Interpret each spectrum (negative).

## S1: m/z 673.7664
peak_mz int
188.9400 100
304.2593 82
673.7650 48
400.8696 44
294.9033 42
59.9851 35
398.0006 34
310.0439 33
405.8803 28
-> Likely inorganic or metal-containing ion. Observed at 978 s. CE 40.

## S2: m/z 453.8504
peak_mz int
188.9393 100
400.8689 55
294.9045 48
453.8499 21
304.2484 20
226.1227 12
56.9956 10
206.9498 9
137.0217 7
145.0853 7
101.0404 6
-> Likely inorganic or metal-containing ion. Observed at 979 s. CE 40.

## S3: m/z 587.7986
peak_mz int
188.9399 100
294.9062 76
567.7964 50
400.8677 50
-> Likely inorganic or metal-containing ion. Observed at 980 s. CE 40.

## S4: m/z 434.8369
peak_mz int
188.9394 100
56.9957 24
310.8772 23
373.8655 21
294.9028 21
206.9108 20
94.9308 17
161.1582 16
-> Likely inorganic or metal-containing ion. Observed at 981 s. CE 40.

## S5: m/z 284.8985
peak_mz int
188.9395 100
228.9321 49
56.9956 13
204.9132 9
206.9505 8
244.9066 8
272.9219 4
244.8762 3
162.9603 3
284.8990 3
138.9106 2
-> Likely inorganic or metal-containing ion. Observed at 982 s. CE 40.

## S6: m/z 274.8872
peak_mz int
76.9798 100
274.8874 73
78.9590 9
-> Likely inorganic or metal-containing ion. Observed at 983 s. CE 40.

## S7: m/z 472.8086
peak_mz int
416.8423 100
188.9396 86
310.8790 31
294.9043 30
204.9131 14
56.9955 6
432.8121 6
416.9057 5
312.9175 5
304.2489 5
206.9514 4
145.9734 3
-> Likely inorganic or metal-containing ion. Observed at 984 s. CE 40.

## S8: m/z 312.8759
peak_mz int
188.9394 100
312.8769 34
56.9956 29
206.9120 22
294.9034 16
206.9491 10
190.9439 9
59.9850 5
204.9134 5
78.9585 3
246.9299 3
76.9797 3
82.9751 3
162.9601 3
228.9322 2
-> Likely inorganic or metal-containing ion. The spectrum may be mixed. Observed at 984 s. CE 40.

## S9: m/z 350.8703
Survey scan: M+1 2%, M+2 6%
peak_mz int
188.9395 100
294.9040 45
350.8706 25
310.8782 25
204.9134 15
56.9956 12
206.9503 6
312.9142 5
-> Likely inorganic or metal-containing ion. Observed at 984 s. CE 40.

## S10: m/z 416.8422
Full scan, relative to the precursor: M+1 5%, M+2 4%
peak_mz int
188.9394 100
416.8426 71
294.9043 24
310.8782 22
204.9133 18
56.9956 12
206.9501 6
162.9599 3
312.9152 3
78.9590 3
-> Likely inorganic or metal-containing ion. Observed at 984 s. CE 40.

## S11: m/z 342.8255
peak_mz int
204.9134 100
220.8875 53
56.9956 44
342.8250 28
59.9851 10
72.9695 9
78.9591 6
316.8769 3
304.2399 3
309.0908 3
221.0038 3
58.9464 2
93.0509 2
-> Likely inorganic or metal-containing ion. Observed at 985 s. CE 40.

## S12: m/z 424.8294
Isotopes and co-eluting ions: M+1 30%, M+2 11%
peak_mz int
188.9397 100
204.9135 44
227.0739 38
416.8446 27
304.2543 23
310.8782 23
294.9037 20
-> Likely inorganic or metal-containing ion. Observed at 985 s. CE 40.

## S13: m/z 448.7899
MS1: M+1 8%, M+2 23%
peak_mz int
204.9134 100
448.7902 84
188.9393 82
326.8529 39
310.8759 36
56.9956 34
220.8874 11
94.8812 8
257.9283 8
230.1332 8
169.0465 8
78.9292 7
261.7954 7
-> Likely inorganic or metal-containing ion. Observed at 986 s. CE 40.

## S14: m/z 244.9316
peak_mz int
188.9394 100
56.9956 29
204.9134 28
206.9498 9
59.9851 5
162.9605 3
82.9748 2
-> Likely inorganic or metal-containing ion. The spectrum may be mixed. Observed at 986 s. CE 40.

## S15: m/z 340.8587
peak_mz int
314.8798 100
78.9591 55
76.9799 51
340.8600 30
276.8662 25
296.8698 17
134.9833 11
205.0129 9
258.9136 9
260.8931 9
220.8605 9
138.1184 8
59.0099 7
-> Likely inorganic or metal-containing ion. Observed at 986 s. CE 40.

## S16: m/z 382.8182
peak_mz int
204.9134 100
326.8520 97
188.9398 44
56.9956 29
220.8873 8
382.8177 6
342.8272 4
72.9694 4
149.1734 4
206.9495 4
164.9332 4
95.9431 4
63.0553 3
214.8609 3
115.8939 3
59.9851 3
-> Likely inorganic or metal-containing ion. Observed at 986 s. CE 40.

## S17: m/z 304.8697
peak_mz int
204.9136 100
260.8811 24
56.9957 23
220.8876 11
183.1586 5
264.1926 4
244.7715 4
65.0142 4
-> Likely inorganic or metal-containing ion. Observed at 986 s. CE 40.

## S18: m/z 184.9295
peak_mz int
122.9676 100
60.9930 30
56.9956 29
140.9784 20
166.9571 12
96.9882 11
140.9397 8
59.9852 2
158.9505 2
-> Likely inorganic or metal-containing ion. The spectrum may be mixed. Observed at 986 s. CE 40.

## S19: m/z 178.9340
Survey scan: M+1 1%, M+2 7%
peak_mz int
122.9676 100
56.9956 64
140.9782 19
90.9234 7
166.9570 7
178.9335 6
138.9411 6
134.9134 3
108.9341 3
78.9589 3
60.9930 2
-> Likely inorganic or metal-containing ion. Observed at 987 s. CE 40.

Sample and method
Mass spectrometer: Thermo Q Exactive HF-X Orbitrap
Preparation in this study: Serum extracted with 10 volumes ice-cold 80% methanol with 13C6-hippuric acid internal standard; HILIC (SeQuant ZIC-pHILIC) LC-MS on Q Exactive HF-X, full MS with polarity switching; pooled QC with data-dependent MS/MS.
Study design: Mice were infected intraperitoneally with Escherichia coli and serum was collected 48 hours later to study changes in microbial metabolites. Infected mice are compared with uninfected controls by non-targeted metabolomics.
Method: negative ion data-dependent MS/MS
Run type: pooled QC
Sample: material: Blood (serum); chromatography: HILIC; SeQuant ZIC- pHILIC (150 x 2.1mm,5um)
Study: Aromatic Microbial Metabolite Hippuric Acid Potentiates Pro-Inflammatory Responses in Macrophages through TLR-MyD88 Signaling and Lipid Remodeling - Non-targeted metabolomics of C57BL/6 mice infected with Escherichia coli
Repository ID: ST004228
